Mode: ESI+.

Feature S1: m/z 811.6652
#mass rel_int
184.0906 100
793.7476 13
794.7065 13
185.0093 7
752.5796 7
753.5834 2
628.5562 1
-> Ion formula probably C47H92N2O6P+. This scan alone may not settle the call. Some main peaks are unassigned, so the spectrum may be mixed. It comes off at 1317 s.

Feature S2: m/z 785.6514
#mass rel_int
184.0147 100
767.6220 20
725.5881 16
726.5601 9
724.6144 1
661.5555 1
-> Ion formula probably C45H90N2O6P+. It comes off at 1341 s.
Peak assignments: 184.0147 C7H7NO3P+

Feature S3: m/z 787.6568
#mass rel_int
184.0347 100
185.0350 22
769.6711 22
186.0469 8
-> Ion formula probably C45H90N2O6P+. What was isolated is the M+2 isotope of that ion. It comes off at 1330 s.

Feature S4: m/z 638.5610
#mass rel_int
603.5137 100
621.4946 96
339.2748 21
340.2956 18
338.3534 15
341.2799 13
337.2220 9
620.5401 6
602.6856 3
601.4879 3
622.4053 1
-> Ion formula probably C39H74NO5+. What was isolated is the M+2 isotope of that ion. It comes off at 1339 s.

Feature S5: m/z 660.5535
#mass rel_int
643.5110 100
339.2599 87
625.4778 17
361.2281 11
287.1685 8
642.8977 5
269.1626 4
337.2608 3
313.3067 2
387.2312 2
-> The ion is C41H74NO5+. This scan alone may not settle the call. It comes off at 1328 s.

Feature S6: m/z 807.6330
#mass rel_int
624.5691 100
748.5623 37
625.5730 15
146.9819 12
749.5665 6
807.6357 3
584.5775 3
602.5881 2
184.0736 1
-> Tentatively the lipid SM 40:2;O2 (C45H89N2O6P, [M+Na]+). It comes off at 1330 s.
Peak assignments: 146.9819 C2H5NaO4P+; 748.5623 C42H80NNaO6P+; 807.6357 C45H89N2NaO6P+ (precursor)

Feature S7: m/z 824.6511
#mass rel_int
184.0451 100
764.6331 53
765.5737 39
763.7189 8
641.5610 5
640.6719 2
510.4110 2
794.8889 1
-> Ion formula probably C48H91NO7P+. This scan alone may not settle the call. It comes off at 1346 s.

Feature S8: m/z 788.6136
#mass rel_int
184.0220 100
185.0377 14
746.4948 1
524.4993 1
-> Ion formula probably C44H87NO8P+. It comes off at 1333 s.

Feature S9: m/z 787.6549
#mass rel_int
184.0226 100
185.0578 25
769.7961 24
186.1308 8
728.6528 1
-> Ion formula probably C45H90N2O6P+. What was isolated is the M+2 isotope of that ion. It comes off at 1307 s.

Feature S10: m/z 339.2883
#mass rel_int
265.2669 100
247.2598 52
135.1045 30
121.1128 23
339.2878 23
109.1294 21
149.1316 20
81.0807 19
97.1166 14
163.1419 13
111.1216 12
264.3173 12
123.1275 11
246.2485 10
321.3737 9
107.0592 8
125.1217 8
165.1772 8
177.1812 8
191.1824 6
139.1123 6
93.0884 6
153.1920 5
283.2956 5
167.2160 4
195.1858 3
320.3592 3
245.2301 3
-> The ion is C21H39O3+. This scan alone may not settle the call. Some main peaks are unassigned, so the spectrum may be mixed. It comes off at 1341 s.

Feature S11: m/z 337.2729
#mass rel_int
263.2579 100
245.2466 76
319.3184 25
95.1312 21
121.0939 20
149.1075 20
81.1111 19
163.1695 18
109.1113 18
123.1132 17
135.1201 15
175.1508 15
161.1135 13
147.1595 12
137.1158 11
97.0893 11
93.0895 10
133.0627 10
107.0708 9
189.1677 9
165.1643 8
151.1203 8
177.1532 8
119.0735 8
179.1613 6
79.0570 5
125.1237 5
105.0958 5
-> Ion formula probably C21H37O3+. Some main peaks are unassigned, so the spectrum may be mixed. It comes off at 1340 s.

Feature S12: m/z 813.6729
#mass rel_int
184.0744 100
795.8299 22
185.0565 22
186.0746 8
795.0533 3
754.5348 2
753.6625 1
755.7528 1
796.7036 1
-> Ion formula probably C47H92N2O6P+. What was isolated is the M+2 isotope of that ion. It comes off at 1335 s.

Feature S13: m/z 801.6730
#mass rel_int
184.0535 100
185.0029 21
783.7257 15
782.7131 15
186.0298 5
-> Ion formula probably C46H92N2O6P+. What was isolated is the M+2 isotope of that ion. It comes off at 1345 s.

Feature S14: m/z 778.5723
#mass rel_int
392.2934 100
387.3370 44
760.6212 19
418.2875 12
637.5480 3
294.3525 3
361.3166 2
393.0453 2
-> Ion formula probably C45H81NO7P+. It comes off at 1304 s.

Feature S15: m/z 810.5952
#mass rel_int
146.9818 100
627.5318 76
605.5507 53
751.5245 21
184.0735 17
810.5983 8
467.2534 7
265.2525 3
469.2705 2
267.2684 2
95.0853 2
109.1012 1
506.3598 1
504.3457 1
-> The ion is C44H86NNaO8P+. This scan alone may not settle the call. It comes off at 1313 s.
Peak assignments: 146.9818 C2H5NaO4P+; 467.2534 C23H41NaO6P+; 605.5507 C39H73O4+; 751.5245 C41H77NaO8P+; 810.5983 C44H86NNaO8P+ (precursor)

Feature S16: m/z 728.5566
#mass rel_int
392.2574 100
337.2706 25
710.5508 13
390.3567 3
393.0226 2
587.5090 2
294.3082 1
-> Ion formula probably C41H79NO7P+. Class: Glycerophospholipids. It comes off at 1321 s.
Peak assignments: 392.2574 C26H34NO2+

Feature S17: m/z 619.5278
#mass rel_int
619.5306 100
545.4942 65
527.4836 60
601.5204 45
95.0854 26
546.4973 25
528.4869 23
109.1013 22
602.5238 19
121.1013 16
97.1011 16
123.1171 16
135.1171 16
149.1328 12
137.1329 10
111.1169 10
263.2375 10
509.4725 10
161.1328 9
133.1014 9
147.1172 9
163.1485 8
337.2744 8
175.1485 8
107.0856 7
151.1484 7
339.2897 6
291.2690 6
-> Ion formula probably C39H71O5+. It comes off at 1337 s.
Peak assignments: 95.0854 C7H11+; 97.1011 C7H13+; 107.0856 C8H11+; 109.1013 C8H13+; 111.1169 C8H15+; 121.1013 C9H13+; 123.1171 C9H15+; 133.1014 C10H13+; 135.1171 C10H15+; 137.1329 C10H17+; 147.1172 C11H15+; 149.1328 C11H17+; 151.1484 C11H19+; 161.1328 C12H17+; 163.1485 C12H19+; 175.1485 C13H19+; 263.2375 C18H31O+; 291.2690 C20H35O+; 337.2744 C21H37O3+; 339.2897 C21H39O3+; 509.4725 C36H61O+; 527.4836 C36H63O2+; 545.4942 C36H65O3+; 601.5204 C39H69O4+; 619.5306 C39H71O5+ (precursor)

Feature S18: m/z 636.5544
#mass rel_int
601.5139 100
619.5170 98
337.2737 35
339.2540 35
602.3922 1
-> Ion formula probably C39H74NO5+. It comes off at 1344 s.

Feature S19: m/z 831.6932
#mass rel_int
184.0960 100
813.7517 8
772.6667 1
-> Likely formula C47H95N2O7P ([M+H]+, ion C47H96N2O7P+). This scan alone may not settle the call. It comes off at 1342 s.
Peak assignments: 184.0960 C9H14NO3+

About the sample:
Organism: Homo sapiens
Run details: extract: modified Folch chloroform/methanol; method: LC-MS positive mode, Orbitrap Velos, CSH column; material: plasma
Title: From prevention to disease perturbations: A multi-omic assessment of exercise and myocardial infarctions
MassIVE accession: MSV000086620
